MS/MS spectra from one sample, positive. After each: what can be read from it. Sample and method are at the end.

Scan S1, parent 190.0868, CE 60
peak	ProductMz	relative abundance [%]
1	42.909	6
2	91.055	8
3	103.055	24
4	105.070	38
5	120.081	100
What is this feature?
Ion C11H12NO2+, likely [M+H]+ of C11H11NO2; structure open. Confidence 0.86.
Annotated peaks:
- 91.055 C7H7+ loss of C4H5NO2
- 103.055 C8H7+ loss of C3H5NO2
- 105.070 C8H9+ loss of C3H3NO2
- 120.081 C8H10N+ loss of C3H2O2
Structure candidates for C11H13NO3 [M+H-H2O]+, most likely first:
- N-acetylphenylalanine, CC(=O)NC(Cc1ccccc1)C(=O)O, p=14%
- not listed, p=86%

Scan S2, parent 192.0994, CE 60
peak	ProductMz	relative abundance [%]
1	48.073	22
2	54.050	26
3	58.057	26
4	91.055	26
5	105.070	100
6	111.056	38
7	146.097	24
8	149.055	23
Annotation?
Unassigned.

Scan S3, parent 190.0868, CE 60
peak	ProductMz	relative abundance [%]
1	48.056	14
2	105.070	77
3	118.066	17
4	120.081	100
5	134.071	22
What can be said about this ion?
Ion C11H12NO2+, likely [M+H]+ of C11H11NO2; structure open. This scan alone may not settle the call. Confidence 0.78.
Annotated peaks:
- 105.070 C8H9+ loss of C3H3NO2
- 118.066 C8H8N+ loss of C3H4O2
- 120.081 C8H10N+ loss of C3H2O2

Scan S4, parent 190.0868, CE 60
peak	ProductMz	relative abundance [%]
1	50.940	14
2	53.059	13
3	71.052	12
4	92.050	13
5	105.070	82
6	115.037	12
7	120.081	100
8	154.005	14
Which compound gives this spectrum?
Ion C11H12NO2+, likely [M+H]+ of C11H11NO2; structure open. This scan alone may not settle the call. Confidence 0.76.
Annotated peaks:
- 92.050 C6H6N+ loss of C5H6O2
- 105.070 C8H9+ loss of C3H3NO2
- 120.081 C8H10N+ loss of C3H2O2

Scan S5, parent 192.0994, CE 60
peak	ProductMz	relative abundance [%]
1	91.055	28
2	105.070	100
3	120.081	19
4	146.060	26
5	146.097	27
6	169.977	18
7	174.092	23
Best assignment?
Fragments with one fitting formula: 146.060 C9H8NO+, 120.081 C8H10N+. Possible markers: 120.081 (phenylalanine immonium).

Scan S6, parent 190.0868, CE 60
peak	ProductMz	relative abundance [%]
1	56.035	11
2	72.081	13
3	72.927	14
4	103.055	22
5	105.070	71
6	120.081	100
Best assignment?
Ion C11H12NO2+, likely [M+H]+ of C11H11NO2; structure open. Confidence 0.84.
Annotated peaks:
- 103.055 C8H7+ loss of C3H5NO2
- 105.070 C8H9+ loss of C3H3NO2
- 120.081 C8H10N+ loss of C3H2O2
Structure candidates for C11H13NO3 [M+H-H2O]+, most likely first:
- N-acetylphenylalanine, CC(=O)NC(Cc1ccccc1)C(=O)O, p=14%
- not listed, p=86%

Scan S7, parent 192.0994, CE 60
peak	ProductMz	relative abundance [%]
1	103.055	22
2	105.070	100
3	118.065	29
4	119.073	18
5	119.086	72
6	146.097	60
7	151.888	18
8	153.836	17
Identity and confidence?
Fragments with one fitting formula: 118.065 C8H8N+.

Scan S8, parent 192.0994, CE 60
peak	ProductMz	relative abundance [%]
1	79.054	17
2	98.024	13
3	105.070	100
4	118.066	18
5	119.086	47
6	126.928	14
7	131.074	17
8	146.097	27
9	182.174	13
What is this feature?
Fragments with one fitting formula: 118.066 C8H8N+, 98.024 C4H4NO2+, 79.054 C6H7+.

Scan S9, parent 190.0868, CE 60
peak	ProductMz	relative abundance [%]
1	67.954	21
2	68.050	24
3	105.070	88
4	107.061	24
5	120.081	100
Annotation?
Ion C11H12NO2+, likely [M+H]+ of C11H11NO2; structure open. This scan alone may not settle the call. Confidence 0.76.
Annotated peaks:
- 68.050 C4H6N+
- 105.070 C8H9+ loss of C3H3NO2
- 120.081 C8H10N+ loss of C3H2O2

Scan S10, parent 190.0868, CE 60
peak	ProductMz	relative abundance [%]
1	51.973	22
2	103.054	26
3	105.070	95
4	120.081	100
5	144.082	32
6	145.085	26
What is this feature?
Ion C11H12NO2+, likely [M+H]+ of C11H11NO2; structure open. Confidence 0.81.
Annotated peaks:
- 103.054 C8H7+ loss of C3H5NO2
- 105.070 C8H9+ loss of C3H3NO2
- 120.081 C8H10N+ loss of C3H2O2
- 144.082 C10H10N+ loss of CH2O2

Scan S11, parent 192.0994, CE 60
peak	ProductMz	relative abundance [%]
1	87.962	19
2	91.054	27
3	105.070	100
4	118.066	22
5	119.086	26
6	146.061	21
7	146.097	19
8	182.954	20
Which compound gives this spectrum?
Fragments with one fitting formula: 118.066 C8H8N+.

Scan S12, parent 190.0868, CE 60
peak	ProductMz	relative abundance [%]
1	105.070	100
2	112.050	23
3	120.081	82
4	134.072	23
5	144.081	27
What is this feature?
Ion C11H12NO2+, likely [M+H]+ of C11H11NO2; structure open. This scan alone may not settle the call. Confidence 0.78.
Annotated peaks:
- 105.070 C8H9+ loss of C3H3NO2
- 120.081 C8H10N+ loss of C3H2O2
- 144.081 C10H10N+ loss of CH2O2

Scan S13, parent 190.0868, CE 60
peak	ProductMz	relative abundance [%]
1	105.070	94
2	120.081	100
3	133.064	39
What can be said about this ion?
Ion C11H12NO2+, likely [M+H]+ of C11H11NO2; structure open. This scan alone may not settle the call. Confidence 0.76.
Annotated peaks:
- 105.070 C8H9+ loss of C3H3NO2
- 120.081 C8H10N+ loss of C3H2O2

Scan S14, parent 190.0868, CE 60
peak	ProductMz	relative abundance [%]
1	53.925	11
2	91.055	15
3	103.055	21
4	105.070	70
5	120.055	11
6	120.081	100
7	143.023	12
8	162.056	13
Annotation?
Ion C11H12NO2+, likely [M+H]+ of C11H11NO2; structure open. Confidence 0.84.
Annotated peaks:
- 91.055 C7H7+ loss of C4H5NO2
- 103.055 C8H7+ loss of C3H5NO2
- 105.070 C8H9+ loss of C3H3NO2
- 120.081 C8H10N+ loss of C3H2O2
- 162.056 C9H8NO2+ loss of C2H4
Structure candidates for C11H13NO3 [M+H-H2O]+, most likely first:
- N-acetylphenylalanine, CC(=O)NC(Cc1ccccc1)C(=O)O, p=14%
- not listed, p=86%

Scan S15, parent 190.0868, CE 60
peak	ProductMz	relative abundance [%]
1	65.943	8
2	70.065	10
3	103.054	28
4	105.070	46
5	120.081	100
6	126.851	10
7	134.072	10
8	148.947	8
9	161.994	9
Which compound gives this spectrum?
Ion C11H12NO2+, likely [M+H]+ of C11H11NO2; structure open. Confidence 0.84.
Annotated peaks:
- 70.065 C4H8N+
- 103.054 C8H7+ loss of C3H5NO2
- 105.070 C8H9+ loss of C3H3NO2
- 120.081 C8H10N+ loss of C3H2O2
Structure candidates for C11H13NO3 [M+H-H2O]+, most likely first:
- N-acetylphenylalanine, CC(=O)NC(Cc1ccccc1)C(=O)O, p=14%
- not listed, p=86%

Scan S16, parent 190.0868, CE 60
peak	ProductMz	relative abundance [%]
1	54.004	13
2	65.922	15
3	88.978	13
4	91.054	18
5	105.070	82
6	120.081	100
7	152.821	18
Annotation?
Ion C11H12NO2+, likely [M+H]+ of C11H11NO2; structure open. This scan alone may not settle the call. Confidence 0.76.
Annotated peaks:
- 91.054 C7H7+ loss of C4H5NO2
- 105.070 C8H9+ loss of C3H3NO2
- 120.081 C8H10N+ loss of C3H2O2

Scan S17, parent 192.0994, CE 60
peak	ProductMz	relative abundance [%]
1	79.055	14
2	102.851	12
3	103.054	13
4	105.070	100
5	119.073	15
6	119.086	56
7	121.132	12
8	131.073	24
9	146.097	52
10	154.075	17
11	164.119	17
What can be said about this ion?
Fragments with one fitting formula: 79.055 C6H7+.

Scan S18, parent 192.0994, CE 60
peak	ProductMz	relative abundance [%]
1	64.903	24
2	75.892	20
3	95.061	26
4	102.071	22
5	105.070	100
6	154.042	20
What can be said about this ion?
Not annotated.

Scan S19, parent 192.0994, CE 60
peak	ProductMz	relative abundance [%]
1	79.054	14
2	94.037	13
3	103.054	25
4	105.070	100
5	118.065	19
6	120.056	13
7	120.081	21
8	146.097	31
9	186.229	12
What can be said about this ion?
Fragments with one fitting formula: 120.081 C8H10N+, 120.056 C6H6N3+, 118.065 C8H8N+, 79.054 C6H7+. Possible markers: 120.081 (phenylalanine immonium).

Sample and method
Sample origin: Bacteroides uniformis
Instrument: Thermo Orbitrap Exploris 480
Material: culture supernatant
Strain: strain H2
Medium: tryptic soy broth
This injection: chromatography: Reversed phase; CORTECS UPLC T3 (50 x 2.1mm, 1.6um); sample source: Human gut bacteria
Title: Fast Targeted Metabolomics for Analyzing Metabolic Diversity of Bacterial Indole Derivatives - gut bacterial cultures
